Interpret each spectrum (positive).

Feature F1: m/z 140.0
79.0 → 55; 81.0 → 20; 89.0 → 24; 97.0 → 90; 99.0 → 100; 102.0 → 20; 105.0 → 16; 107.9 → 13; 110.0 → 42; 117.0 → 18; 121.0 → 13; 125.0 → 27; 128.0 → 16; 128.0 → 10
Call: Best ion formula, uncertain: C2H7NO4P+. A better scan would help confirm this. Eluted at 34 s.

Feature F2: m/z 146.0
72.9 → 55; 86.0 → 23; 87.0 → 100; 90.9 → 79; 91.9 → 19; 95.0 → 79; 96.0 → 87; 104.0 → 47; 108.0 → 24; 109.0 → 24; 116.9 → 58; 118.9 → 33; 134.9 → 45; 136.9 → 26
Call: Reads as inorganic or metal-containing ion. A better scan would help confirm this. Estimated probability 0.67. Eluted at 43 s.

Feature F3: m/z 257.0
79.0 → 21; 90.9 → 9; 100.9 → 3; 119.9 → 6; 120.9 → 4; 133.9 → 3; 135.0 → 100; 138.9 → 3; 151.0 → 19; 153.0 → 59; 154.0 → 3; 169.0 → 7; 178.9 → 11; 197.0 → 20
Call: Reads as inorganic or metal-containing ion. Estimated probability 0.80. Eluted at 52 s.

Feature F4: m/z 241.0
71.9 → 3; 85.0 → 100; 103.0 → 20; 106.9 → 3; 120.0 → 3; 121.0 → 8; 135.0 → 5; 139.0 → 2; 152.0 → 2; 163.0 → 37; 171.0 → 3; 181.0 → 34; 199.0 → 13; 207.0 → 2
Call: Reads as inorganic or metal-containing ion. Estimated probability 0.80. Eluted at 54 s.

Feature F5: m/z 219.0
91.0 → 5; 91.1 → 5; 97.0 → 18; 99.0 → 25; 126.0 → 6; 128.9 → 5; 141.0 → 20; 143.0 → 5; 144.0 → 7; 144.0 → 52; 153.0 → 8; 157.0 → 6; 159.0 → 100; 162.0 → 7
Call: Reads as inorganic or metal-containing ion. A better scan would help confirm this. Estimated probability 0.52. Eluted at 55 s.

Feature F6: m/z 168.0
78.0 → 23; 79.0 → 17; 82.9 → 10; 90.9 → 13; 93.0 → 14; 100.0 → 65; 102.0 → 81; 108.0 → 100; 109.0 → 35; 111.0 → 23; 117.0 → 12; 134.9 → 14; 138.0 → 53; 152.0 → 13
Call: Probably not a sample metabolite as such: magnesium adduct ion, MgC5H8N2OS+. Estimated probability 0.67. Eluted at 57 s.

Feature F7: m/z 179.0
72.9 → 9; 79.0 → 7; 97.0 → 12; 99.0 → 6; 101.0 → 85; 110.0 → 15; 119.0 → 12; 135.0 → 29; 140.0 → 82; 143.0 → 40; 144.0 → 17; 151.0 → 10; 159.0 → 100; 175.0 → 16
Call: Best ion formula, uncertain: C4H12NaO2S2+. A better scan would help confirm this. Eluted at 67 s.

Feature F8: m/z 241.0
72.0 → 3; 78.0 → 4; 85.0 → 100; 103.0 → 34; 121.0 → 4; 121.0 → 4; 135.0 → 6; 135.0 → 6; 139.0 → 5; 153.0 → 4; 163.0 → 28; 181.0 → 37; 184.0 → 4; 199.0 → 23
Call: Reads as inorganic or metal-containing ion. Estimated probability 0.80. Eluted at 84 s.

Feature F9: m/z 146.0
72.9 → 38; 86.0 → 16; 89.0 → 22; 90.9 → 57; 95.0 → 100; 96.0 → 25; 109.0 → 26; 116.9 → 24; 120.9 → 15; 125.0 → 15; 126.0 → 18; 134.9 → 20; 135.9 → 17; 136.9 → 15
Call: Reads as inorganic or metal-containing ion. A better scan would help confirm this. Estimated probability 0.78. Eluted at 107 s.

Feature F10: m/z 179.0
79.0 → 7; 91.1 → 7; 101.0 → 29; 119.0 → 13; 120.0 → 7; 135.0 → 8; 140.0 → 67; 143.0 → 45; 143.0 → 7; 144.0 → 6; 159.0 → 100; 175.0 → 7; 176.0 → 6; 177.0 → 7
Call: Best ion formula, uncertain: C4H12NaO2S2+. This ion alone may not settle the call. Eluted at 114 s.

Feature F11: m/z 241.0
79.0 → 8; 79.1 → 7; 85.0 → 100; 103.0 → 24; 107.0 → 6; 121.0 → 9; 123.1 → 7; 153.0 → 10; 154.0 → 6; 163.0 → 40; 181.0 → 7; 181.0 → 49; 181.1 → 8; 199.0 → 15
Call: Reads as inorganic or metal-containing ion. A better scan would help confirm this. Estimated probability 0.73. Eluted at 131 s.

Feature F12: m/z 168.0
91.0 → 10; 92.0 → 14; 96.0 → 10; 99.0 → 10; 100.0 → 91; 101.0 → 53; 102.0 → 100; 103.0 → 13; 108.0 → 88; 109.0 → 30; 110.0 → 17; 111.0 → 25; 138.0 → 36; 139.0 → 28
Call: Probably not a sample metabolite as such: magnesium adduct ion, MgC5H8N2OS+. Estimated probability 0.67. Eluted at 142 s.

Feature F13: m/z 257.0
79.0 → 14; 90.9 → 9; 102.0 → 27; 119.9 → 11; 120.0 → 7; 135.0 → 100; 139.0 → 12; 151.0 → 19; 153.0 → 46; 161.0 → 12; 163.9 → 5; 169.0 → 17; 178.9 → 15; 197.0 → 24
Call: Reads as inorganic or metal-containing ion. Estimated probability 0.80. Eluted at 145 s.

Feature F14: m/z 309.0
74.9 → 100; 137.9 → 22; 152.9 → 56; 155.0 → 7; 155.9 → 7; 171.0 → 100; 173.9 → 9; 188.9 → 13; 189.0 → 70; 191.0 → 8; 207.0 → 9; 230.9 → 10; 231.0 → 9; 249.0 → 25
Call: Reads as inorganic or metal-containing ion. Estimated probability 0.80. Eluted at 148 s.

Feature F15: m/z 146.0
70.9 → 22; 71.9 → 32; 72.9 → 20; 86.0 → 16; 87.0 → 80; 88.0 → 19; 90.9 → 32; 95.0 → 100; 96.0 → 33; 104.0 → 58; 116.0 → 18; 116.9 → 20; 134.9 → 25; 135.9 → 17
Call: Reads as inorganic or metal-containing ion. A better scan would help confirm this. Estimated probability 0.78. Eluted at 150 s.

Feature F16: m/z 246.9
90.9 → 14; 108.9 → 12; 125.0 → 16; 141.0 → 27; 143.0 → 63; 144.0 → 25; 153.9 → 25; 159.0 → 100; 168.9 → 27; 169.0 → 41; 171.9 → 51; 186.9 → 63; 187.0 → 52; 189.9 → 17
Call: Reads as inorganic or metal-containing ion. A better scan would help confirm this. Estimated probability 0.78. Eluted at 157 s.

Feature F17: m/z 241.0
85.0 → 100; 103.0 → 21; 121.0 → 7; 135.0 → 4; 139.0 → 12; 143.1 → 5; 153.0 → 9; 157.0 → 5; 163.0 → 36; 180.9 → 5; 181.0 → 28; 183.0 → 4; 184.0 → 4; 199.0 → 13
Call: Reads as inorganic or metal-containing ion. Estimated probability 0.80. Eluted at 158 s.

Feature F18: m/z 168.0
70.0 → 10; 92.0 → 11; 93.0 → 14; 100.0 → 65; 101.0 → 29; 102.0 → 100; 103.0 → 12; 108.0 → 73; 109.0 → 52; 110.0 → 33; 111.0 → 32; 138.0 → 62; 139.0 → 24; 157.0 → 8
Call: Probably not a sample metabolite as such: magnesium adduct ion, MgC5H8N2OS+. Estimated probability 0.67. Eluted at 178 s.

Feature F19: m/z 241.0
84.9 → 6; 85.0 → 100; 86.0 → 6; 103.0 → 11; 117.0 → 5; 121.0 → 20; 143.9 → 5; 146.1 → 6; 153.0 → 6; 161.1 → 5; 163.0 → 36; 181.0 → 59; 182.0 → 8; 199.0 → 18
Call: Reads as inorganic or metal-containing ion. Estimated probability 0.80. Eluted at 181 s.

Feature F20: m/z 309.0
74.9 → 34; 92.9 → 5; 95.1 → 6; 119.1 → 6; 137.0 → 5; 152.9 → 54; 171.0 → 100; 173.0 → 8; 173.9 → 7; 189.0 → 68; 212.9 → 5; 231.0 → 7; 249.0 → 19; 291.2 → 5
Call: Reads as inorganic or metal-containing ion. Estimated probability 0.80. Eluted at 190 s.

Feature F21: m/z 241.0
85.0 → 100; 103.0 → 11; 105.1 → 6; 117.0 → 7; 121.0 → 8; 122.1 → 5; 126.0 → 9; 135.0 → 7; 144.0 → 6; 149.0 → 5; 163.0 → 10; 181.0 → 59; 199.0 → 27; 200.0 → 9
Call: Reads as inorganic or metal-containing ion. A better scan would help confirm this. Estimated probability 0.62. Eluted at 216 s.

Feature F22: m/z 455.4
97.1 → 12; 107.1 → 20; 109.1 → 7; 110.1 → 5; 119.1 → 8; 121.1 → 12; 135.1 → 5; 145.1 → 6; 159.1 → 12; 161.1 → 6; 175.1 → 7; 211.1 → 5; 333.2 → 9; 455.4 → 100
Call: Best ion formula, uncertain: C30H47O3+. Estimated probability 0.82. Eluted at 225 s.

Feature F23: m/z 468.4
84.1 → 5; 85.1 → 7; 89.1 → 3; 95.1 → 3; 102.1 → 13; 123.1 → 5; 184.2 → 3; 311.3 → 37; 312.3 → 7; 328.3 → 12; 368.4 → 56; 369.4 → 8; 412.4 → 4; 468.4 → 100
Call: Tentatively CCCCCCCCCCCCCCCCCC(=O)OCCN1C(C)(C)CC(O)CC1(C)C or a related isomer (C29H57NO3, [M+H]+). Estimated probability 0.67. Eluted at 259 s.
Structure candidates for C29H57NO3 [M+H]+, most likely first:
- CCCCCCCCCCCCCCCCCC(=O)OCCN1C(C)(C)CC(O)CC1(C)C: 0.67
- something else: 0.33

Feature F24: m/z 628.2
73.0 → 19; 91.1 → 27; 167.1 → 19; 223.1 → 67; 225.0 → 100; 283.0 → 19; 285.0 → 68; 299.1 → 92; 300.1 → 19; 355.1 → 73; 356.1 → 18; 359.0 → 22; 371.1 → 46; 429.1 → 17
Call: Reads as siloxane background ion. Estimated probability 0.95. Eluted at 304 s.

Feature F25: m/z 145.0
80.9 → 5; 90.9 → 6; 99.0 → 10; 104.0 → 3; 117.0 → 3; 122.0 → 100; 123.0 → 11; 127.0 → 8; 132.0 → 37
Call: Probably not a sample metabolite as such: iron adduct ion, FeC3H7NO2+. A better scan would help confirm this. Estimated probability 0.82. Eluted at 336 s.

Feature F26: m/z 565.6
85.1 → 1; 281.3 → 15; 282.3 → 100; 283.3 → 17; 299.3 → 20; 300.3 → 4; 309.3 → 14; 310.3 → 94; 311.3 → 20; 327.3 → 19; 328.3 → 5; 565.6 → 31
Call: Likely N-[2-(hexadecanoylamino)ethyl]octadecanamide, CCCCCCCCCCCCCCCCCC(=O)NCCNC(=O)CCCCCCCCCCCCCCC or a close isomer (C36H72N2O2, [M+H]+). Class: Fatty Acyls. Estimated probability 0.73. Eluted at 339 s.
Structure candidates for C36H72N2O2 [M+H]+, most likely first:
- N-[2-(hexadecanoylamino)ethyl]octadecanamide, CCCCCCCCCCCCCCCCCC(=O)NCCNC(=O)CCCCCCCCCCCCCCC: 0.73
- something else: 0.27

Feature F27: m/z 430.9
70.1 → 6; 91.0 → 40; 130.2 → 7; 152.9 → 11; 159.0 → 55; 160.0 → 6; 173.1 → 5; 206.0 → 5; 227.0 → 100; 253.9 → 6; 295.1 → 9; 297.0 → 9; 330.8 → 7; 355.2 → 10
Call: Reads as inorganic or metal-containing ion. Estimated probability 0.80. Eluted at 416 s.

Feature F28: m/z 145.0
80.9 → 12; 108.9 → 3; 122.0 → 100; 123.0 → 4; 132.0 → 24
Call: Reads as inorganic or metal-containing ion. A better scan would help confirm this. Estimated probability 0.56. Eluted at 424 s.

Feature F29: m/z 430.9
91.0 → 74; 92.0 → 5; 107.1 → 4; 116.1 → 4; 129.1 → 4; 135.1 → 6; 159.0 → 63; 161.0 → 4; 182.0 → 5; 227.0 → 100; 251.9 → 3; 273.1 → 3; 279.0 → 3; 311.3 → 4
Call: Reads as inorganic or metal-containing ion. Estimated probability 0.80. Eluted at 437 s.

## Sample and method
MS platform: Maxis II HD Bruker q-TOF
Study design: A library of pure natural product standards isolated from various species was analyzed by untargeted LC-MS/MS in positive ion mode to build spectral libraries. of 96-well plates were pooled by column, and blank runs are included.
Run type: standard
Title: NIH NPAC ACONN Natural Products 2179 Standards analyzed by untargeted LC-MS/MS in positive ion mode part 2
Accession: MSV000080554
